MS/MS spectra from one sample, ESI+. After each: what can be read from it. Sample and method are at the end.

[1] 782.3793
strong (>30%): 70.0654 [C4H8N+] 86.0965 [C5H12N+] 120.0810 [C8H10N+]
medium (5-30%): 56.0499 [C3H6N+] 72.0811 [C4H10N+] 84.0444 [C4H6NO+] 84.0808 [C5H10N+] 101.0712 [C4H9N2O+] 102.0552 [C4H8NO2+] 110.0711 [C5H8N3+] 129.1022 136.0753 [C8H10NO+] 155.0813 [C7H11N2O2+] 157.1335 [C8H17N2O+] 201.1228 [C9H17N2O3+] 212.1027 [C9H14N3O3+] 229.1543 [C11H21N2O3+] 236.1380 362.1786 380.1910 426.1965 782.3774 [C35H53N9NaO10+ precursor]
-> Best ion formula, uncertain: C35H53N9NaO10+. Another ion of the same compound would help confirm this. RT 3.2 min.

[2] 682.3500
strong (>30%): 70.0654 [C4H8N+] 72.0810 [C4H10N+] 86.0964 [C5H12N+]
medium (5-30%): 74.0603 [C3H8NO+] 84.0445 [C4H6NO+] 84.0810 [C5H10N+] 87.0553 [C3H7N2O+] 102.0550 [C4H8NO2+] 110.0711 [C5H8N3+] 120.0807 [C8H10N+] 129.1020 136.0755 [C8H10NO+] 173.1289 [C8H17N2O2+] 183.1495 [C10H19N2O+] 185.0924 [C8H13N2O3+] 187.1078 [C8H15N2O3+] 197.1283 [C10H17N2O2+] 229.1551 [C11H21N2O3+] 682.3513 [C32H49N7NaO8+ precursor]
weak (<5%): 155.0819 169.0969 213.0872
-> Best ion formula, uncertain: C32H49N7NaO8+. Another ion of the same compound would help confirm this. RT 3.2 min.

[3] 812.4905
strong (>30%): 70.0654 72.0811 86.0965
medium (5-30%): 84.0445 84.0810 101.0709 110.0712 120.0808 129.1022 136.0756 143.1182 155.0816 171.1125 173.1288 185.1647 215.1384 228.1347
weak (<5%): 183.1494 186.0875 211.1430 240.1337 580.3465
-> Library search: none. Formula: undetermined. Low-mass fragments fit 155.0816 C7H11N2O2+, 143.1182 C7H15N2O+, 136.0756 C8H10NO+, 120.0808 C8H10N+, 110.0712 C5H8N3+, 101.0709 C4H9N2O+, 86.0965 C5H12N+, 84.0810 C5H10N+, 84.0445 C4H6NO+, 72.0811 C4H10N+, 70.0654 C4H8N+. Often a marker: 110.0712 (histidine immonium), 86.0965 (leucine or isoleucine immonium), 84.0810 (lysine or pipecolate immonium); isomers are possible. RT 3.2 min.

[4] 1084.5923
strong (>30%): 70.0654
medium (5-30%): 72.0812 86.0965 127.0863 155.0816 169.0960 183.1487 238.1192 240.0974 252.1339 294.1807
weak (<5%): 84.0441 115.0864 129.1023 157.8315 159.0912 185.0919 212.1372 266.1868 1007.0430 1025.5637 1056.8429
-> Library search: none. Formula: undetermined. Low-mass fragments fit 155.0816 C7H11N2O2+, 86.0965 C5H12N+, 72.0812 C4H10N+, 70.0654 C4H8N+. Often a marker: 86.0965 (leucine or isoleucine immonium), 70.0654 (proline immonium); isomers are possible. RT 3.2 min.

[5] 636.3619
strong (>30%): 70.0654 [C4H8N+] 72.0810 [C4H10N+] 86.0965 [C5H12N+] 136.0756 [C8H10NO+] 185.1648 [C10H21N2O+]
medium (5-30%): 84.0445 [C4H6NO+] 84.0808 [C5H10N+] 101.0711 [C4H9N2O+] 102.0549 [C4H8NO2+] 120.0808 [C8H10N+] 129.1022 132.1017 [C6H14NO2+] 155.0813 [C7H11N2O2+] 173.1284 [C8H17N2O2+] 201.1232 [C9H17N2O3+] 213.1595 [C11H21N2O2+] 215.1388 [C10H19N2O3+] 243.1325 247.1083 [C13H15N2O3+] 265.1181 [C13H17N2O4+] 295.1642 342.2031 [C16H28N3O5+]
-> C31H50N5O9+; most likely C31H49N5O9 as [M+H]+. No structure assigned. RT 3.2 min.

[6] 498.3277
strong (>30%): 70.0654 [C4H8N+] 72.0810 [C4H10N+] 86.0965 [C5H12N+] 229.1548 [C11H21N2O3+]
medium (5-30%): 84.0445 [C4H6NO+] 84.0808 [C5H10N+] 110.0713 [C5H8N3+] 120.0808 [C8H10N+] 129.1022 143.1178 [C7H15N2O+] 171.1128 [C8H15N2O2+] 215.1389 [C10H19N2O3+] 230.1579
weak (<5%): 55.0546 56.0499 74.0602 101.0709 102.0551 [C4H8NO2+] 136.0755 183.1490 [C10H19N2O+] 187.1440 270.1809
-> [M+H]+ of C24H43N5O6; a weak lead is CCC(C)C(N)C(=O)NC(C(=O)N1CCCC1C(=O)NC(C(=O)NC(C)C(=O)O)C(C)C)C(C)C or something close to it. RT 3.2 min.

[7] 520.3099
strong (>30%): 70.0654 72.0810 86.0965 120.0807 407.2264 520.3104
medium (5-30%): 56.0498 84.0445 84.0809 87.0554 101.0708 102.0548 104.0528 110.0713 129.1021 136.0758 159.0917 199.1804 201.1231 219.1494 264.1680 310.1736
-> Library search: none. Formula: undetermined. Low-mass fragments fit 159.0917 C10H11N2+, 136.0758 C8H10NO+, 120.0807 C8H10N+, 110.0713 C5H8N3+, 102.0548 C4H8NO2+, 101.0708 C4H9N2O+, 87.0554 C3H7N2O+, 86.0965 C5H12N+, 84.0809 C5H10N+, 84.0445 C4H6NO+, 72.0810 C4H10N+, 70.0654 C4H8N+, 56.0498 C3H6N+. Often a marker: 159.0917 (tryptophan immonium), 136.0758 (tyrosine immonium), 120.0807 (phenylalanine immonium); isomers are possible. RT 3.2 min.

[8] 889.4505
strong (>30%): 70.0654 [C4H8N+] 72.0812 [C4H10N+] 86.0965 [C5H12N+]
medium (5-30%): 74.0604 [C3H8NO+] 84.0445 [C4H6NO+] 84.0810 [C5H10N+] 101.0712 [C4H9N2O+] 120.0807 [C8H10N+] 129.1024 136.0768 143.1179 [C7H15N2O+] 173.1287 [C8H17N2O2+] 183.1483 [C10H19N2O+] 187.0716 [C7H11N2O4+] 197.1286 [C10H17N2O2+] 201.1241 [C9H17N2O3+] 213.0860 215.1388 [C10H19N2O3+] 217.0809 243.1337 [C11H19N2O4+] 300.1547 [C13H22N3O5+] 868.4846
-> Best ion formula, uncertain: C38H65N8O16+. RT 3.3 min.

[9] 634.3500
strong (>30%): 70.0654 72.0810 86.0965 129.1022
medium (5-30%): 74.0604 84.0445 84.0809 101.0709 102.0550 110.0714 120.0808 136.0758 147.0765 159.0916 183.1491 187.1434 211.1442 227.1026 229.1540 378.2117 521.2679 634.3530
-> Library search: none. Formula: undetermined. Low-mass fragments fit 159.0916 C10H11N2+, 147.0765 C5H11N2O3+, 136.0758 C8H10NO+, 120.0808 C8H10N+, 110.0714 C5H8N3+, 102.0550 C4H8NO2+, 101.0709 C4H9N2O+, 86.0965 C5H12N+, 84.0809 C5H10N+, 84.0445 C4H6NO+, 74.0604 C3H8NO+, 72.0810 C4H10N+, 70.0654 C4H8N+. Often a marker: 159.0916 (tryptophan immonium), 136.0758 (tyrosine immonium), 120.0808 (phenylalanine immonium); isomers are possible. RT 3.3 min.

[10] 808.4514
strong (>30%): 70.0654 [C4H8N+] 72.0810 [C4H10N+] 86.0964 [C5H12N+]
medium (5-30%): 84.0446 [C4H6NO+] 84.0809 [C5H10N+] 110.0714 [C5H8N3+] 120.0807 [C8H10N+] 129.1022 136.0757 [C8H10NO+] 143.1176 [C7H15N2O+] 159.0919 [C10H11N2+] 171.1128 [C8H15N2O2+] 200.1396 [C9H18N3O2+] 201.1235 [C9H17N2O3+] 215.1396 [C10H19N2O3+] 243.1339 [C11H19N2O4+]
weak (<5%): 102.0551 104.0529 155.0815 171.0761 199.1077 761.8761
-> Best ion formula, uncertain: C37H62N9O11+. A better scan would help confirm this. RT 3.3 min.

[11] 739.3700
strong (>30%): 70.0654 [C4H8N+] 86.0965 [C5H12N+] 120.0808 [C8H10N+]
medium (5-30%): 72.0810 [C4H10N+] 84.0444 [C4H6NO+] 84.0808 [C5H10N+] 101.0710 [C4H9N2O+] 102.0550 [C4H8NO2+] 110.0712 [C5H8N3+] 129.1020 136.0757 [C8H10NO+] 159.0918 [C10H11N2+] 189.0871 [C7H13N2O4+] 191.0815 [C10H11N2O2+] 197.1285 [C10H17N2O2+] 199.1080 [C9H15N2O3+] 215.1399 233.1648 [C14H21N2O+] 263.1392 [C14H19N2O3+] 293.1573 440.2252 739.3785 [C34H52N8NaO9+ precursor]
-> Best ion formula, uncertain: C34H52N8NaO9+. Another ion of the same compound would help confirm this. RT 3.3 min.

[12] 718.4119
strong (>30%): 70.0654 [C4H8N+] 72.0810 [C4H10N+] 86.0965 [C5H12N+] 101.0709 [C4H9N2O+] 120.0807 [C8H10N+] 167.0815 [C8H11N2O2+] 185.0920 [C8H13N2O3+] 280.1651 [C14H22N3O3+] 298.1755 [C14H24N3O4+]
medium (5-30%): 84.0445 [C4H6NO+] 143.1179 [C7H15N2O+] 157.0972 [C7H13N2O2+] 169.1335 [C9H17N2O+] 171.1128 [C8H15N2O2+] 197.1283 [C10H17N2O2+] 201.1234 [C9H17N2O3+] 219.1489 [C13H19N2O+] 247.1441 [C14H19N2O2+] 272.1601 [C12H22N3O4+] 299.1713 397.2449 472.2761 [C21H38N5O7+]
-> C35H56N7O9+; most likely C35H55N7O9 as [M+H]+. No structure assigned. RT 3.3 min.

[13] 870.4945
strong (>30%): 70.0654 [C4H8N+] 72.0811 [C4H10N+] 86.0965 [C5H12N+] 143.1178 [C7H15N2O+] 171.1127 [C8H15N2O2+] 183.1494 [C10H19N2O+] 211.1445 [C11H19N2O2+] 286.1762 298.1394 [C13H20N3O5+] 486.2561
medium (5-30%): 173.1280 [C8H17N2O2+] 201.1230 [C9H17N2O3+] 203.0659 [C7H11N2O5+] 211.1800 [C12H23N2O+] 239.1747 [C13H23N2O2+] 286.1403 316.1508 355.1627 373.1730 458.2630 468.2440 585.3298
-> Best ion formula, uncertain: C39H68N9O13+. Another ion of the same compound would help confirm this. RT 3.3 min.

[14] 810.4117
strong (>30%): 70.0654 [C4H8N+] 72.0811 [C4H10N+] 86.0965 [C5H12N+] 364.1966
medium (5-30%): 84.0810 [C5H10N+] 110.0712 [C5H8N3+] 120.0807 [C8H10N+] 129.1023 173.0925 [C7H13N2O3+] 511.2650 810.4136 [C37H57N9NaO10+ precursor]
weak (<5%): 84.0446 [C4H6NO+] 127.0866 [C6H11N2O+] 136.0752 [C8H10NO+] 155.0815 [C7H11N2O2+] 159.0922 [C10H11N2+] 171.1124 [C8H15N2O2+] 173.1280 [C8H17N2O2+] 183.1497 [C10H19N2O+] 185.0922 212.1035 [C9H14N3O3+] 236.1367
-> C37H57N9NaO10+; most likely C37H57N9O10 as [M+Na]+. No structure assigned. Another ion of the same compound would help confirm this. RT 3.3 min.

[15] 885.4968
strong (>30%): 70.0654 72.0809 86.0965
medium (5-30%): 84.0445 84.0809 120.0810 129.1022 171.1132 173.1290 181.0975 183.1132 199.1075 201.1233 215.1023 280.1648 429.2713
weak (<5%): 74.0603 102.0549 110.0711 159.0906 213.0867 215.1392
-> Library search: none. Formula: undetermined. Low-mass fragments fit 120.0810 C8H10N+, 86.0965 C5H12N+, 84.0809 C5H10N+, 84.0445 C4H6NO+, 72.0809 C4H10N+, 70.0654 C4H8N+. Often a marker: 86.0965 (leucine or isoleucine immonium), 70.0654 (proline immonium); isomers are possible. RT 3.4 min.

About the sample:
Species: Mus musculus
Instrument: Q Exactive
Study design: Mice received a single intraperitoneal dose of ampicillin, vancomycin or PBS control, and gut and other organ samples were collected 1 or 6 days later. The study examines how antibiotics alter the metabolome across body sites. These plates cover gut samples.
Extract: methanol-water (1:1)
Material: duodenum
Method: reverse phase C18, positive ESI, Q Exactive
Dataset: ABX 3D Mouse Plates 1-16
Tags: 3DMouse
